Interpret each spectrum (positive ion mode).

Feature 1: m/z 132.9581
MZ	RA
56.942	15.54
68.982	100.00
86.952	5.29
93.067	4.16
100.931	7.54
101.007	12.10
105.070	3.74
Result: Reads as inorganic or metal-containing ion. (p = 0.80). RT 11.4 min.

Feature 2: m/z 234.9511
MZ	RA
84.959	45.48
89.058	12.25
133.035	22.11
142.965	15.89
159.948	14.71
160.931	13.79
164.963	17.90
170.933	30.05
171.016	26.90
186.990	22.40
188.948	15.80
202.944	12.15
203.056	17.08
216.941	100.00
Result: Mass differences fit H2O to 216.941, CH2O2 + H2O to 170.933. No formula scored well. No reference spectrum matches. RT 11.5 min.

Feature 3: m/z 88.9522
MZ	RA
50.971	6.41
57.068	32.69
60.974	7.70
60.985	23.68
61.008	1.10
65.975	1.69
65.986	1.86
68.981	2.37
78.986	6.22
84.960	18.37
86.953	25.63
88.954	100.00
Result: Reads as inorganic or metal-containing ion. (p = 0.80). RT 11.8 min.

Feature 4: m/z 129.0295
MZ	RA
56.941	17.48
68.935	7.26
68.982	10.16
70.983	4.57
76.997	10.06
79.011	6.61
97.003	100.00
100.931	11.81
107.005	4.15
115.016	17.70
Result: Mass differences fit CH4O to 97.003. Ranked ion formulas (unconfirmed): C4H5N2O3+ (score 0.35, explains 32%). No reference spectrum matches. RT 11.8 min.

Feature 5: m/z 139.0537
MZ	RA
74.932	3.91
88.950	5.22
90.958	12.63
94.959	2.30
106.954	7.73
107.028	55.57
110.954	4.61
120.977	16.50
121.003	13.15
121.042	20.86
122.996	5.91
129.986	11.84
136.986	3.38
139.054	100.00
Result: Mass differences fit H2O to 121.042, CH4O to 107.028. Ranked ion formulas (unconfirmed): C3H11N2O2S+ (score 0.33, explains 29%). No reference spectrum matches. RT 11.8 min.

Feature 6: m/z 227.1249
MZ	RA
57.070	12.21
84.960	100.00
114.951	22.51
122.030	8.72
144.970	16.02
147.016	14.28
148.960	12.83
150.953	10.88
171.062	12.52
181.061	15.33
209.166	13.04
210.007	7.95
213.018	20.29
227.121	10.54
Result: Mass differences fit C4H8 to 171.062. No formula scored well. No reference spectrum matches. RT 11.8 min.

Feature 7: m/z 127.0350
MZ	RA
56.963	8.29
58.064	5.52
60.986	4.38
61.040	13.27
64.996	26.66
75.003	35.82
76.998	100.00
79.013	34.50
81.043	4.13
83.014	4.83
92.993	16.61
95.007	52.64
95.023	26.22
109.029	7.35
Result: Likely magnesium adduct ion: MgC3H7N2O2+. (p = 0.71). RT 11.9 min.

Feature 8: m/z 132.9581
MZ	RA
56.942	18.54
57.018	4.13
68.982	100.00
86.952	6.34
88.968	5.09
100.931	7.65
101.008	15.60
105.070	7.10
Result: Reads as inorganic or metal-containing ion. (p = 0.80). RT 11.9 min.

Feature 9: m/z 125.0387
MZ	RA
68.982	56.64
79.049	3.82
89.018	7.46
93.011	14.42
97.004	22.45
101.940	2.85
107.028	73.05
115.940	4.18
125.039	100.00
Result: Likely aluminium adduct ion: AlC2H10O4+. (p = 0.79). RT 12.0 min.

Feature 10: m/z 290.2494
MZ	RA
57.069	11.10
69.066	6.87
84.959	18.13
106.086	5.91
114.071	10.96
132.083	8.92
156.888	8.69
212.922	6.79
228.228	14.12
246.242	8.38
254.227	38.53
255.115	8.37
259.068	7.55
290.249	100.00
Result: Tentative composition C19H32NO+. RT 12.2 min.

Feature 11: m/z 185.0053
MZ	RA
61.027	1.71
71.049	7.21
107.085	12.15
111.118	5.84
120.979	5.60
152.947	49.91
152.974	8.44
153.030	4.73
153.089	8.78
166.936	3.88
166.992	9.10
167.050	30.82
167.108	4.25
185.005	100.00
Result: Tentative composition C5H6NaO6+. The call may need more than this one scan. RT 12.3 min.

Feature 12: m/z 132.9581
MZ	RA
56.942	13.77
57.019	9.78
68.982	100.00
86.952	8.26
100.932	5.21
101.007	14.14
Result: Reads as inorganic or metal-containing ion. (p = 0.80). RT 12.4 min.

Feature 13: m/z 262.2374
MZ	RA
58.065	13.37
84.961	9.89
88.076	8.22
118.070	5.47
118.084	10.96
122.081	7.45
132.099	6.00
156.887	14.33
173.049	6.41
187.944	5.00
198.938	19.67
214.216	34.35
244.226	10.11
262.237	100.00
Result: Ion formula C14H32NO3+; adduct and structure open. A better scan would help confirm this. RT 12.5 min.

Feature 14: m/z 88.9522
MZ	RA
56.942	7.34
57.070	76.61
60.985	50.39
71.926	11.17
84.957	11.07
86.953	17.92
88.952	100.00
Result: Reads as inorganic or metal-containing ion. (p = 0.80). RT 12.5 min.

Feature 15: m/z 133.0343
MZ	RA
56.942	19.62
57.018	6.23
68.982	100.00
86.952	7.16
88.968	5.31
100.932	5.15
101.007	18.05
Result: Likely magnesium adduct ion: MgC3H9O4+. (p = 0.74). RT 12.5 min.

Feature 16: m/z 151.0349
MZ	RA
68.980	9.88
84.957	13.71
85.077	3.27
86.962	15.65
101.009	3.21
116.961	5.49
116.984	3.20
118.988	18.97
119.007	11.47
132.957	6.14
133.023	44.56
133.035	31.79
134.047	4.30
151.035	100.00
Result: Mass differences fit H2O to 133.023, CH4O to 119.007. No formula scored well. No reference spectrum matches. RT 12.6 min.

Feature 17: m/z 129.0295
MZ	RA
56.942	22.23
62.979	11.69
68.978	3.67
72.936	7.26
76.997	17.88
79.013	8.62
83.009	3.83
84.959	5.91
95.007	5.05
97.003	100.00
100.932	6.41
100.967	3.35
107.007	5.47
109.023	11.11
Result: Mass differences fit CH4O to 97.003. Ranked ion formulas (unconfirmed): C4H5N2O3+ (score 0.59, explains 36%). Top candidate: [M+H]+ of C4H4N2O3. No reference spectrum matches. RT 12.8 min.

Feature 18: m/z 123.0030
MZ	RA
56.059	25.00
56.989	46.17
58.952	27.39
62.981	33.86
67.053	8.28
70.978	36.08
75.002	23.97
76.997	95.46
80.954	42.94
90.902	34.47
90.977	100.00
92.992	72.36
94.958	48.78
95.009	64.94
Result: Tentative composition C3H8OPS+. RT 12.9 min.

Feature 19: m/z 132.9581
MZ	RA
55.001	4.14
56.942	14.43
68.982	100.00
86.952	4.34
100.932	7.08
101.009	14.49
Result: Reads as inorganic or metal-containing ion. (p = 0.80). RT 13.0 min.

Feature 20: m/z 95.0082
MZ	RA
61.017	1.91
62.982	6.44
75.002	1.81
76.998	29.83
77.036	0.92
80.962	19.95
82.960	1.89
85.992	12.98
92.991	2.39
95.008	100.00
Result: Mass differences fit H2O to 76.998, CH4O to 62.982. No formula scored well. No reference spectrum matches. RT 13.1 min.

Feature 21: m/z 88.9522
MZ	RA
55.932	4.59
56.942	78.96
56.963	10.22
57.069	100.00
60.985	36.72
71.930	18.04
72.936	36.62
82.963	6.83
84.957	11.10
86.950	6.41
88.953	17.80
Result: Reads as inorganic or metal-containing ion. (p = 0.80). RT 13.2 min.

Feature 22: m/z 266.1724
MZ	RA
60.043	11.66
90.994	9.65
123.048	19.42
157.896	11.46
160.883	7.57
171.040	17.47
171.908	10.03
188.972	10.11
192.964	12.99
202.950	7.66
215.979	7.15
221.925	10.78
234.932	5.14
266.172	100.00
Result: Ion formula C13H25NNaO3+; adduct and structure open. Another ion of the same compound would help confirm this. Some main peaks are unassigned, so the spectrum may be mixed. RT 13.2 min.

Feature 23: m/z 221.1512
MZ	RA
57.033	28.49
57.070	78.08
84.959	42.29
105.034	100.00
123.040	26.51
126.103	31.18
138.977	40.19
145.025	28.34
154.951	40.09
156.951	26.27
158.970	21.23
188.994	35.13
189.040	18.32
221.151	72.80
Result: No formula scored well. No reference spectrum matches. RT 13.2 min.

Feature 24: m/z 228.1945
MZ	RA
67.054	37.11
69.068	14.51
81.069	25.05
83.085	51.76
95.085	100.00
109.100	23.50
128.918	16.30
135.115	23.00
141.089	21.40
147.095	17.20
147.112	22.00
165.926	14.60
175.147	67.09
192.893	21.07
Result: No formula scored well. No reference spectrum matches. RT 13.2 min.

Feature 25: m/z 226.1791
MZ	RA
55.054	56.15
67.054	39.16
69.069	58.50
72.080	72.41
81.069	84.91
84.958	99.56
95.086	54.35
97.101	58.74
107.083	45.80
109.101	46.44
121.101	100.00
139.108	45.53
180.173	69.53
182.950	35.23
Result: Tentative composition C13H24NO2+. A better scan would help confirm this. RT 13.2 min.

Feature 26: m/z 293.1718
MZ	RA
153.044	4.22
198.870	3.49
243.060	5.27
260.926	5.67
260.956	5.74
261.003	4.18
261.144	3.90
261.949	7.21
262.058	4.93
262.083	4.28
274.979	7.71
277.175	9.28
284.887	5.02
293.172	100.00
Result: Mass differences fit CH4O to 261.144. No formula scored well. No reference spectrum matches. RT 13.3 min.

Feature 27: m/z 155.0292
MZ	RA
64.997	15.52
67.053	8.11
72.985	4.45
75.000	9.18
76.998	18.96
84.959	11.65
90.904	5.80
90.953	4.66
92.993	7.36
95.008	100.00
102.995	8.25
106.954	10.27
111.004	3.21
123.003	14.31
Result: Mass differences fit CH4O to 123.003, C2H4O2 to 95.008. No formula scored well. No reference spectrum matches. RT 13.3 min.

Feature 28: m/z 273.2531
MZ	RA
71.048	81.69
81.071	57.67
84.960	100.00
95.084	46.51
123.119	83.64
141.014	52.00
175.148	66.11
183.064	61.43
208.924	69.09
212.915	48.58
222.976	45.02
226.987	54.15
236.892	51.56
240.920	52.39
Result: No formula scored well. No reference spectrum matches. RT 13.3 min.

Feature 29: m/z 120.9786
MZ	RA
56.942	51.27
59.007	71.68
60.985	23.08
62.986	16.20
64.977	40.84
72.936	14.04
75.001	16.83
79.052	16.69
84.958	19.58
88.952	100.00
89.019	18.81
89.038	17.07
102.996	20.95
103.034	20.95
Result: Mass differences fit CH4O to 88.952, 2 H2O to 84.958. No formula scored well. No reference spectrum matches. RT 13.4 min.

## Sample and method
Instrument: 6545 Q-TOF LC/MS
Sample: run type: blank
Project: Untargeted metabolomics of mice BALF (treatment of ARDS with EVs)
Repository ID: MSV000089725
